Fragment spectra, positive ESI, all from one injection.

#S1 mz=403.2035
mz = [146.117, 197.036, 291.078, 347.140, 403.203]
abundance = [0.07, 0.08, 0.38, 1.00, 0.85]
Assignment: Tentative composition C23H32O4P+. Observed at 1988 s.
Peaks: m/z 403.203 C23H32O4P+ precursor | m/z 347.140 C19H24O4P+ (loss of C4H8) | m/z 291.078 C15H16O4P+ | m/z 197.036 C9H10O3P+
Ranked candidates for C23H31O4P [M+H]+: Cc1cc2c(c(C(C)(C)C)c1)OP(=O)(O)Oc1c(cc(C)cc1C(C)(C)C)C2 16% | something else 84%

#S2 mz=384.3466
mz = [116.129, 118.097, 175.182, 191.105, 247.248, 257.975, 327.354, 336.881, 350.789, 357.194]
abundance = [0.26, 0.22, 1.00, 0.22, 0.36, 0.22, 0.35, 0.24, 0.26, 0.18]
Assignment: Tentative composition C23H46NO3+. Much of the strong signal is not assigned to this ion. Observed at 1998 s.

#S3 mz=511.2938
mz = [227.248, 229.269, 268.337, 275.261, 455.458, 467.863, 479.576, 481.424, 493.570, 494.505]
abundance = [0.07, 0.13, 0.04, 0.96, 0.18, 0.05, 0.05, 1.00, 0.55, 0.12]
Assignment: Ion formula C29H45NaO4P+; adduct and structure open. This ion alone may not settle the call. Observed at 1980 s.

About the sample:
Source: Homo sapiens
MS platform: LTQ Orbitrap Velos
Treatment: mock infection
Material: primary human airway epithelial cells
Method: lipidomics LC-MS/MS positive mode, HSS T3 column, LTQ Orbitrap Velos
Time: 12 h
Project: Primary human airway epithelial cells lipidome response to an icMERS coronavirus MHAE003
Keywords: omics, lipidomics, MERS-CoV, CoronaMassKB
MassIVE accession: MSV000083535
